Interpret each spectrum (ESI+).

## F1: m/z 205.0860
high [over 30%] at m/z 149.023 [C8H5O3+ (piece *C(=O)c1ccccc1C(=O)O)].
mid [10 to 30%] at m/z 57.070 [C4H9+ (piece *CCCC)].
low [up to 10%] at m/z 131.974,113.963,121.101 [C9H13+ (C3O3 lost)],205.085 [precursor],123.080 [C8H11O+ (C4H2O2 lost)],149.132,121.028,81.070,169.900.
Result: Likely Monobutyl phthalate, CCCCOC(=O)c1ccccc1C(=O)O (C12H14O4, [M+H-H2O]+). Likely class: Benzene and substituted derivatives. (p = 0.71). Retention 352 s.
Candidates for C12H14O4 [M+H-H2O]+, with the chance of each: Monobutyl phthalate, CCCCOC(=O)c1ccccc1C(=O)O (71%); other (29%)

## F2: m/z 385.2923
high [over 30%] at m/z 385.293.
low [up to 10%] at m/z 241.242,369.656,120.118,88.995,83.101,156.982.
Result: Ion formula C20H42NaO5+; adduct and structure open. Another ion of the same compound would help confirm this. Retention 354 s.

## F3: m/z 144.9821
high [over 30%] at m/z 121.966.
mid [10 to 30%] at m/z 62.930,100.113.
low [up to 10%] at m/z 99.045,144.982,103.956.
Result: Likely inorganic or metal-containing ion. (p = 0.80). Retention 355 s.

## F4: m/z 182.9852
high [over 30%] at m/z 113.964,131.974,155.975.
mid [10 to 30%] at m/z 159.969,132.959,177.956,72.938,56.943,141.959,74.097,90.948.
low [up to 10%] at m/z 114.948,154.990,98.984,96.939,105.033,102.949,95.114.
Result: Likely inorganic or metal-containing ion. (p = 0.80). Retention 356 s.

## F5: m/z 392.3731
high [over 30%] at m/z 74.097 [C4H12N+].
mid [10 to 30%] at m/z 57.071 [C4H9+].
low [up to 10%] at m/z 184.072.
Result: Tentative composition C22H50NO4+. This scan alone may not settle the call. (p = 0.82). Retention 357 s.

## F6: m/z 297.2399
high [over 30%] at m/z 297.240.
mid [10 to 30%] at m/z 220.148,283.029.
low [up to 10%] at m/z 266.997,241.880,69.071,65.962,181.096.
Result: Likely siloxane background ion. This scan alone may not settle the call. (p = 0.93). Retention 357 s.

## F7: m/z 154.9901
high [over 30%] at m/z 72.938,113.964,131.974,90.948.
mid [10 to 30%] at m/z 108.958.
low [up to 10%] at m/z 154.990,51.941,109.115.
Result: Likely inorganic or metal-containing ion. (p = 0.80). Retention 364 s.

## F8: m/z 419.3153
high [over 30%] at m/z 71.086 [C5H11+],149.024 [C8H5O3+],57.071 [C4H9+],85.102 [C6H13+].
low [up to 10%] at m/z 303.332,387.223.
Result: Likely formula C26H42O4 ([M+H]+, ion C26H43O4+). Likely class: Benzene and substituted derivatives. (p = 0.98). Retention 364 s.
Candidates for C26H42O4 [M+H]+, with the chance of each: Diisononyl phthalate, CC(C)CCCCCCOC(=O)c1ccccc1C(=O)OCCCCCCC(C)C (30%); Bis(3,5,5-trimethylhexyl) phthalate, CC(CCOC(=O)c1ccccc1C(=O)OCCC(C)CC(C)(C)C)CC(C)(C)C (5%); bis(2,4-dimethylheptyl) benzene-1,2-dicarboxylate, CCCC(C)CC(C)COC(=O)c1ccccc1C(=O)OCC(C)CC(C)CCC (3%); other (62%)

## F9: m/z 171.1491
high [over 30%] at m/z 89.071 [C3H9N2O+ (C6H10 lost)],72.045 [C3H6NO+ (C6H13N lost)],171.149 [precursor].
mid [10 to 30%] at m/z 83.086 [C6H11+ (C3H8N2O lost)],100.112 [C6H14N+ (C3H5NO lost)],55.055 [C4H7+].
Result: Likely formula C9H18N2O ([M+H]+, ion C9H19N2O+). (p = 0.90). Retention 364 s.
Candidates for C9H18N2O [M+H]+, with the chance of each: 3-Cyclohexyl-1,1-dimethylurea, CN(C)C(=O)NC1CCCCC1 (28%); other (72%)

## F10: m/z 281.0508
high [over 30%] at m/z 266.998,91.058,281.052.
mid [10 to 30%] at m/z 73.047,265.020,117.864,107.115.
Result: Likely siloxane background ion. (p = 0.95). Retention 364 s.

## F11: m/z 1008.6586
high [over 30%] at m/z 86.097 [C5H12N+].
mid [10 to 30%] at m/z 201.123 [C9H17N2O3+],199.180 [C11H23N2O+],84.045 [C4H6NO+],227.175 [C12H23N2O2+],324.217 [C18H30NO4+],342.234 [C26H30+•],102.055 [C4H8NO2+].
low [up to 10%] at m/z 441.271,455.312 [C24H43N2O6+],72.081 [C4H10N+],229.118 [C10H17N2O4+],328.186 [C15H26N3O5+],437.301 [C24H41N2O5+],185.165 [C10H21N2O+],154.159 [C10H20N+],183.113 [C9H15N2O2+],130.050 [C5H8NO3+],195.174 [C13H23O+],245.187 [C12H25N2O3+],685.454,568.393 [C25H54N5O9+],212.201 [C13H26NO+],395.266,132.102,550.382,170.117,314.233.
Result: Likely formula C51H89N7O13 ([M+H]+, ion C51H90N7O13+). Likely class: Peptidomimetics. (p = 0.99). Retention 367 s.
Candidates for C51H89N7O13 [M+H]+, with the chance of each: Surfactin A, CC(C)CCCCCCCC1CC(=O)NC(CCC(=O)O)C(=O)NC(CC(C)C)C(=O)NC(CC(C)C)C(=O)NC(C(C)C)C(=O)NC(CC(=O)O)C(=O)NC(CC(C)C)C(=O)NC(CC(C)C)C(=O)O1 (30%); CCC(C)CCCCCCC1CC(=O)NC(CCC(=O)O)C(=O)NC(CC(C)C)C(=O)NC(CC(C)C)C(=O)NC(C(C)C)C(=O)NC(CC(=O)O)C(=O)NC(CC(C)C)C(=O)NC(C(C)CC)C(=O)O1 (16%); CCC(C)CCCCCCC1CC(=O)NC(CCC(=O)O)C(=O)NC(CC(C)C)C(=O)NC(CC(C)C)C(=O)NC(C(C)C)C(=O)NC(CC(=O)O)C(=O)NC(CC(C)C)C(=O)NC(CC(C)C)C(=O)O1 (16%); CCC(C)C1NC(=O)C(CC(C)C)NC(=O)C(CC(=O)O)NC(=O)C(C(C)C)NC(=O)C(CC(C)C)NC(=O)C(CC(C)C)NC(=O)C(CCC(=O)O)NC(=O)CC(CCCCCCCC(C)C)OC1=O (13%); other (25%)

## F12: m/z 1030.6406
high [over 30%] at m/z 1030.642 [precursor],218.079.
mid [10 to 30%] at m/z 391.268,320.231 [C16H31N3NaO2+],481.262,714.472,463.249,643.435 [C40H60NaO5+],917.543 [C44H76N7NaO12+•].
low [up to 10%] at m/z 594.341,804.459,303.339,707.425,786.449,141.184,267.168 [C12H24N2NaO3+],368.176,502.917,688.461,626.641 [C36H80N7O+],842.159,303.304,502.837,633.156.
Result: Likely formula C51H89N7O13 ([M+Na]+, ion C51H89N7NaO13+). Likely class: Peptidomimetics. (p = 0.96). Retention 367 s.
Candidates for C51H89N7O13 [M+Na]+, with the chance of each: Surfactin A, CC(C)CCCCCCCC1CC(=O)NC(CCC(=O)O)C(=O)NC(CC(C)C)C(=O)NC(CC(C)C)C(=O)NC(C(C)C)C(=O)NC(CC(=O)O)C(=O)NC(CC(C)C)C(=O)NC(CC(C)C)C(=O)O1 (22%); CCCCCCCCCCCCC1OC(=O)C(CC(C)C)NC(=O)C(CC(C)C)NC(=O)C(CC(=O)O)NC(=O)C(C(C)C)NC(=O)C(CC(C)C)NC(=O)C(C(C)C)NC(=O)C(CCC(=O)O)NC1=O (11%); Gageostatin C, CCC(C)CC(C)CCCC=CC(=O)NC(CCC(=O)O)C(=O)NC(CC(C)C)C(=O)NC(CC(C)C)C(=O)NC(C(=O)NC(CC(=O)O)C(=O)NC(CC(C)C)C(=O)NC(CC(C)C)C(=O)O)C(C)C (10%); CCC(C)CCCCCCC1CC(=O)NC(CCC(=O)O)C(=O)NC(CC(C)C)C(=O)NC(CC(C)C)C(=O)NC(C(C)C)C(=O)NC(CC(=O)O)C(=O)NC(CC(C)C)C(=O)NC(C(C)CC)C(=O)O1 (6%); CCC(C)CCCCCCC1CC(=O)NC(CCC(=O)O)C(=O)NC(CC(C)C)C(=O)NC(CC(C)C)C(=O)NC(C(C)C)C(=O)NC(CC(=O)O)C(=O)NC(CC(C)C)C(=O)NC(CC(C)C)C(=O)O1 (6%); other (45%)

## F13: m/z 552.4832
high [over 30%] at m/z 74.097.
mid [10 to 30%] at m/z 57.070 [C4H9+],71.086 [C5H11+],95.086 [C7H11+],81.070 [C6H9+].
low [up to 10%] at m/z 83.086 [C6H11+],85.102 [C6H13+],109.102 [C8H13+],217.084,110.105.
Result: Tentative composition C30H66NO7+. The call may need more than this one scan. (p = 0.71). Retention 367 s.

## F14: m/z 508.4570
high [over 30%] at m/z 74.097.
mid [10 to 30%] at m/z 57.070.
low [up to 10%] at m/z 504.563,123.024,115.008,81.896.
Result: By mass alone: 74.097 C4H12N+, 57.070 C4H9+. Retention 368 s.

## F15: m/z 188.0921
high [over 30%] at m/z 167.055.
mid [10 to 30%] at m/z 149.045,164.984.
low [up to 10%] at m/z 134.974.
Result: Likely siloxane background ion. (p = 0.95). Retention 369 s.

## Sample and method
The study covers: Botrytis cinerea, Bacillus subtilis
Instrument: Q Exactive HF
Study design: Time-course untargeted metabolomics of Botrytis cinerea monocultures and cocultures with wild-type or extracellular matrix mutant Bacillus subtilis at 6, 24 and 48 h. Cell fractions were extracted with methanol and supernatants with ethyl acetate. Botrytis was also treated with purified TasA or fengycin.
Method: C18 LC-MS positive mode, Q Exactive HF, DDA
Title: Botrytis-Bacillus - Interaction
Keywords: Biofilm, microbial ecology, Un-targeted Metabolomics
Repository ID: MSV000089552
